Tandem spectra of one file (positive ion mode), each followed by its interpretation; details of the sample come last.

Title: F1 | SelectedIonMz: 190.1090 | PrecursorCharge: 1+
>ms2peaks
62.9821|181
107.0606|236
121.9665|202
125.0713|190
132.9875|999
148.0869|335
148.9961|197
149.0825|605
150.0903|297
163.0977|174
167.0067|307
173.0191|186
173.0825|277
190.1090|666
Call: Losses from the precursor: NH3 to 173.0825, HCN to 163.0977. The ion is C9H12N5+. This scan alone may not settle the call. Elutes at 425 s.

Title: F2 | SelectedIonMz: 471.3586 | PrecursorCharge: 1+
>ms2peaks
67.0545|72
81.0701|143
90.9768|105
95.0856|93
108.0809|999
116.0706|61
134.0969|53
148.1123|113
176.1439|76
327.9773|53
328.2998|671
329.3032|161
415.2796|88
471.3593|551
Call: Tentative composition C29H47N2O3+. Elutes at 428 s.

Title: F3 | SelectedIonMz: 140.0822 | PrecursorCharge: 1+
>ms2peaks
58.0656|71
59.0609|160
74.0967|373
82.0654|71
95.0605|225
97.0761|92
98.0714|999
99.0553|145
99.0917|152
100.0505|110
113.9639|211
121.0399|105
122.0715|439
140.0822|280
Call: Losses from the precursor: H2O to 122.0715, C2H2O to 98.0714, CH3NO to 95.0605. C6H10N3O+; most likely C6H9N3O as [M+H]+. No structure assigned. Elutes at 428 s.

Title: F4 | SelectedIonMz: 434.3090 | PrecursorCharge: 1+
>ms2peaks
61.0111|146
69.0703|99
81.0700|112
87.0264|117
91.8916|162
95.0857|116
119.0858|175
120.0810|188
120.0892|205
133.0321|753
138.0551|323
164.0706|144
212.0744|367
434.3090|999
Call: By mass alone: 138.0551 C7H8NO2+, 120.0810 C8H10N+, 119.0858 C9H11+, 95.0857 C7H11+, 81.0700 C6H9+, 69.0703 C5H9+. Tentative formulas, best first: C26H44NO2S+, score 0.45. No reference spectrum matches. Elutes at 443 s.

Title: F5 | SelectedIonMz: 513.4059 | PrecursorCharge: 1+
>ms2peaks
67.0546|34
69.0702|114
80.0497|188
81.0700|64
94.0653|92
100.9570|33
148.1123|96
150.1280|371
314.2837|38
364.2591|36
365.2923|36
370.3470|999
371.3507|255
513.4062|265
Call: Tentative composition C32H53N2O3+. Elutes at 451 s.

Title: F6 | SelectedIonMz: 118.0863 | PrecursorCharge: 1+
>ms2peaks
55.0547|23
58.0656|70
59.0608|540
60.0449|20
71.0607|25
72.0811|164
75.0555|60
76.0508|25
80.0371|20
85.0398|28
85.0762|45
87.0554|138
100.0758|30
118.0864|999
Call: Losses from the precursor: CH2O2 to 72.0811, C2H4O2 to 58.0656. The ion is C5H12NO2+. Elutes at 454 s.

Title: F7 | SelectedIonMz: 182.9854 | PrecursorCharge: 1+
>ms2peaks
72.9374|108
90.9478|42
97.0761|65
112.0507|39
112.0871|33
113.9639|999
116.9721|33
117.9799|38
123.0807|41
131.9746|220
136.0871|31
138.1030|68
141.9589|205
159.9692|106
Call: Reads as inorganic or metal-containing ion. Elutes at 455 s.

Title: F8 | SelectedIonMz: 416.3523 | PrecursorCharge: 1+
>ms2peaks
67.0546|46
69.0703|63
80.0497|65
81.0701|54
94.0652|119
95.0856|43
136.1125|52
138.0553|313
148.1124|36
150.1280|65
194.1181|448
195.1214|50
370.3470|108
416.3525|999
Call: Losses from the precursor: CH2O2 to 370.3470. C27H46NO2+; most likely C27H45NO2 as [M+H]+. No structure assigned. Elutes at 455 s.

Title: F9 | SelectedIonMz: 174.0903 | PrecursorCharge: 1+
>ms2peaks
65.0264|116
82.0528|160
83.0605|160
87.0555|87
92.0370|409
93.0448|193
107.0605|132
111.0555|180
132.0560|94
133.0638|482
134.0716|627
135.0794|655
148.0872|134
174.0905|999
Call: By mass alone: 134.0716 C7H8N3+, 132.0560 C7H6N3+, 107.0605 C6H7N2+. No formula scored well. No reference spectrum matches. Elutes at 455 s.

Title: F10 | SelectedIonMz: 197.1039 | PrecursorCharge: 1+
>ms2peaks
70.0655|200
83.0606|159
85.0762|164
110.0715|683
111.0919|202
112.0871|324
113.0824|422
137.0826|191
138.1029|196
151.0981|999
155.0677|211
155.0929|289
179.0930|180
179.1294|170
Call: Losses from the precursor: H2O to 179.0930, C2H2O to 155.0929, CH2O2 to 151.0981, C2H4O2 to 137.0826. Tentative composition C8H13N4O2+. Elutes at 488 s.

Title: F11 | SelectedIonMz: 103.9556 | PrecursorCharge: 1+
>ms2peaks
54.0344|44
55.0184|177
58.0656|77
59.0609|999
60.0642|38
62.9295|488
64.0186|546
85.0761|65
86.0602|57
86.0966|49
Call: No formula scored well. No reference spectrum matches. Elutes at 494 s.

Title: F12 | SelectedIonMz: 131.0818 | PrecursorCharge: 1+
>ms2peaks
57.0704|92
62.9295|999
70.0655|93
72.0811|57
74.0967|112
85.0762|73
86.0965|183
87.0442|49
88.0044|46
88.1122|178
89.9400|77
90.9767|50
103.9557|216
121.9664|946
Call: Tentative composition C5H11N2O2+. Much of the strong signal is not assigned to this ion. Elutes at 495 s.

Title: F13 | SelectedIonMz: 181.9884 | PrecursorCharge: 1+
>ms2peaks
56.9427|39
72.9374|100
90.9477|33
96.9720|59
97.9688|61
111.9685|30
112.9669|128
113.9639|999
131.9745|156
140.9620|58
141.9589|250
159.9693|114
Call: Reads as inorganic or metal-containing ion. Elutes at 502 s.

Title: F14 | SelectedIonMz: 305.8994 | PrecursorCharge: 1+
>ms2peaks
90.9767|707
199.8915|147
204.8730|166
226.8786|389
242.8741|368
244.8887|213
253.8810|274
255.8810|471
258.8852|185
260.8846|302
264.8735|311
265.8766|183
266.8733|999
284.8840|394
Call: Reads as inorganic or metal-containing ion. Elutes at 504 s.

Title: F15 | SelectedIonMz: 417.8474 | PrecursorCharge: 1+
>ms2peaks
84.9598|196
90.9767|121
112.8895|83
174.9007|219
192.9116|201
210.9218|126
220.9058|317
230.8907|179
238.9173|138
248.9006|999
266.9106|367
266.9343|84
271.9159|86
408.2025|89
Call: Reads as inorganic or metal-containing ion. Elutes at 506 s.

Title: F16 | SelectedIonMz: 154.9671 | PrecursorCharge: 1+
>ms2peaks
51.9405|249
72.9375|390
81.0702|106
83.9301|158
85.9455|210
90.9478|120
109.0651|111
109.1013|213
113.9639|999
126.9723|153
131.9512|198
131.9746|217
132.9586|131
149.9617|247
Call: Reads as inorganic or metal-containing ion. Elutes at 542 s.

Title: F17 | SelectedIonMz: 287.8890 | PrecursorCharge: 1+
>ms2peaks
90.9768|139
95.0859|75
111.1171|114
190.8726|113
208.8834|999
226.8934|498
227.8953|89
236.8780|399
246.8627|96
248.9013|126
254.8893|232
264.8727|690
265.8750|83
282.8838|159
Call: Reads as inorganic or metal-containing ion. Elutes at 544 s.

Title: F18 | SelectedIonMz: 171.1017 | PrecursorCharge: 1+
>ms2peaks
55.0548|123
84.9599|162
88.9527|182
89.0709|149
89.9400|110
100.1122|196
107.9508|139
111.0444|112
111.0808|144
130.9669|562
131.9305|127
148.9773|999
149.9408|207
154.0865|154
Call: Losses from the precursor: C2H4O2 to 111.0808. The ion is C9H15O3+. This scan alone may not settle the call. Much of the strong signal is not assigned to this ion. Elutes at 557 s.

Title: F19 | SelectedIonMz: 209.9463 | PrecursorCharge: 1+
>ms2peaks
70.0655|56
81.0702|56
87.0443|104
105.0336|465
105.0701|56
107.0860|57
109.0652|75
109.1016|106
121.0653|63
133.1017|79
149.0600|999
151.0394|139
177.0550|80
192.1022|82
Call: No formula scored well. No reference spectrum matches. Elutes at 563 s.

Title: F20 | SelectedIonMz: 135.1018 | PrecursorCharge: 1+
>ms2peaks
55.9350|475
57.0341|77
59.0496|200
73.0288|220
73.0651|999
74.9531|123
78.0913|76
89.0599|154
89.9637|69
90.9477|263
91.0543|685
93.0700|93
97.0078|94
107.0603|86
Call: Losses from the precursor: C2H6O to 89.0599. Tentatively 2-(2-Ethoxyethoxy)ethanol, CCOCCOCCO or a related isomer (C6H14O3, [M+H]+). Elutes at 582 s.
Possible structures for C6H14O3 [M+H]+ (probability): 2-(2-Ethoxyethoxy)ethanol, CCOCCOCCO 47%; none of these 53%

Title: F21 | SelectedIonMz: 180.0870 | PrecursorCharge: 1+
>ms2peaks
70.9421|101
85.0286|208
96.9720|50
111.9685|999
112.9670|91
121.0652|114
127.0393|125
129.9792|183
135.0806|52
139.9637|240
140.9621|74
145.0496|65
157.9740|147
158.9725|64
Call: C6H14NO5+; most likely C6H10O5 as [M+NH4]+. No structure assigned. Much of the strong signal is not assigned to this ion. Elutes at 593 s.

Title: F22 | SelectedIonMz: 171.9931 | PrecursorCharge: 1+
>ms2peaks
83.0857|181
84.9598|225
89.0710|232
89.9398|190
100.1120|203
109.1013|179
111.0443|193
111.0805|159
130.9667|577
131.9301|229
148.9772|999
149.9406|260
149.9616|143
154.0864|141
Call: Reads as inorganic or metal-containing ion. Elutes at 594 s.

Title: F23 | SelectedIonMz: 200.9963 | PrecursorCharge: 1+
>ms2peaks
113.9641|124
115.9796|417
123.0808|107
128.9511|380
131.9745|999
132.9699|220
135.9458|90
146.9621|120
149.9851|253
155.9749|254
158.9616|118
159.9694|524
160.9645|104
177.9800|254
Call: Reads as inorganic or metal-containing ion. Elutes at 595 s.

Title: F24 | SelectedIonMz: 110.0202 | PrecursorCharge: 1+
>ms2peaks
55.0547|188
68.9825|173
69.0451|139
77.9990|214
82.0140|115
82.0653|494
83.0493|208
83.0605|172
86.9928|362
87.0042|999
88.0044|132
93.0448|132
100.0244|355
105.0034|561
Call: Likely magnesium adduct ion: MgC2H4N3O+. Elutes at 596 s.

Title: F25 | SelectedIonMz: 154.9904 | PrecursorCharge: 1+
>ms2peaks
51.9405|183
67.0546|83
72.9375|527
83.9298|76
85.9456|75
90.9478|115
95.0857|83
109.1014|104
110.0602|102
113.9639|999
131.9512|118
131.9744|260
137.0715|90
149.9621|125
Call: Reads as inorganic or metal-containing ion. Elutes at 597 s.

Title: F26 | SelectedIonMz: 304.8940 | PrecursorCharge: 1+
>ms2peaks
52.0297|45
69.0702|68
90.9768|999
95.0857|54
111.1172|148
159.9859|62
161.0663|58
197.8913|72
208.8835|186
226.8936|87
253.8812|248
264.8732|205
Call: Reads as inorganic or metal-containing ion. Elutes at 598 s.

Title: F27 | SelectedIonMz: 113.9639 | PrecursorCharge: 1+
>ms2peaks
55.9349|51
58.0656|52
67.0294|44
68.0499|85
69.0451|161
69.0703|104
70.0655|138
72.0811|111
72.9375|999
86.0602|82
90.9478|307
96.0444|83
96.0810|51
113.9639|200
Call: Likely iron adduct ion: FeC2H4NO+. Elutes at 599 s.

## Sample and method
Sample origin: Homo sapiens
Instrument: Q Exactive
Study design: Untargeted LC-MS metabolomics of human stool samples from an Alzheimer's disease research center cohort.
This injection: material: stool
Project: U19 Stanford ADRC Samples
Tags: metabolomics, stool samples
